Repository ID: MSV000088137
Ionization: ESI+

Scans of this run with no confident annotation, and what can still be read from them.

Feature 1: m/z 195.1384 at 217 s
{"mzs": [67.0546, 69.0702, 73.0287, 81.0700, 83.9299, 85.0649, 89.0597, 93.0700, 95.0856, 101.0599, 102.9482, 107.0854, 109.1013, 111.0805, 113.9639, 119.0857, 119.9511, 121.1013, 123.0806, 125.9643, 126.9723, 131.9512, 131.9746, 133.1016, 135.0443, 135.1171, 137.0964, 138.0995, 149.1325, 149.9615, 153.0912, 154.9671, 155.9746, 172.9777, 177.1278, 195.1383], "intensities": [10, 9, 11, 20, 13, 16, 58, 25, 13, 9, 11, 17, 20, 18, 38, 20, 13, 76, 16, 20, 18, 26, 10, 11, 12, 29, 100, 10, 24, 41, 13, 11, 10, 34, 30, 32], "assignment": ["C5H7+ loss of C7H12O2", "C5H9+ loss of C7H10O2", "C3H5O2+ loss of C9H14", "C6H9+ loss of C6H10O2", "", "C5H9O+ loss of C7H10O", "", "C7H9+ loss of C5H10O2", "C7H11+ loss of C5H8O2", "C5H9O2+ loss of C7H10", "", "C8H11+ loss of C4H8O2", "C8H13+ loss of C4H6O2", "C7H11O+ loss of C5H8O", "", "C9H11+ loss of C3H8O2", "", "C9H13+ loss of C3H6O2", "C8H11O+ loss of C4H8O", "", "", "", "", "C10H13+ loss of C2H6O2", "", "C10H15+ loss of C2H4O2", "C9H13O+ loss of C3H6O", "", "C11H17+ loss of CH2O2", "", "C9H13O2+ loss of C3H6", "", "", "", "C12H17O+ loss of H2O", "C12H19O2+ precursor"]}
What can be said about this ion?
Ion C12H19O2+, likely [M+H]+ of C12H18O2; structure open. Estimated probability 0.84.

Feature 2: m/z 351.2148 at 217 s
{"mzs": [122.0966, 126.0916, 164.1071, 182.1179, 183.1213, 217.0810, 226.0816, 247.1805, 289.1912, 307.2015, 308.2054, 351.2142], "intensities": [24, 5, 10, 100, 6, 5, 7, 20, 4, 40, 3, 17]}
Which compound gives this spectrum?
Best ion formula, uncertain: C18H32NaO5+. This scan alone may not settle the call. Much of the strong signal is not assigned to this ion.

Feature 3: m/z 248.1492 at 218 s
{"mzs": [55.0547, 57.0340, 59.0496, 63.0243, 67.0848, 71.0495, 72.0811, 73.0651, 75.0444, 83.0490, 83.0857, 84.9590, 85.0649, 91.8873, 97.0648, 99.0442, 100.0388, 101.0598, 109.0649, 111.0807, 113.0598, 118.0868, 121.1014, 122.0966, 123.0807, 123.1000, 124.0872, 125.0905, 126.0917, 131.0708, 135.1171, 148.0877, 153.0915, 175.1044, 224.9270, 226.9225], "intensities": [9, 15, 27, 3, 3, 12, 4, 3, 4, 3, 4, 3, 10, 5, 16, 8, 4, 23, 3, 4, 9, 4, 7, 27, 10, 10, 100, 14, 5, 5, 4, 3, 3, 4, 4, 3], "assignment": ["C4H7+ loss of C7H15NO5", "C3H5O+ loss of C8H17NO4", "C3H7O+ loss of C8H15NO4", "", "", "C4H7O+ loss of C7H15NO4", "", "", "C3H7O2+ loss of C8H15NO3", "", "", "", "C5H9O+ loss of C6H13NO4", "", "C6H9O+ loss of C5H13NO4", "C5H7O2+ loss of C6H15NO3", "", "C5H9O2+ loss of C6H13NO3", "", "", "C6H9O2+ loss of C5H13NO3", "", "C9H13+ loss of C2H9NO5", "", "C8H11O+ loss of C3H11NO4", "", "", "", "", "C6H11O3+ loss of C5H11NO2", "", "", "", "", "", ""]}
Which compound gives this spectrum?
Best ion formula, uncertain: C11H22NO5+. Estimated probability 0.60.
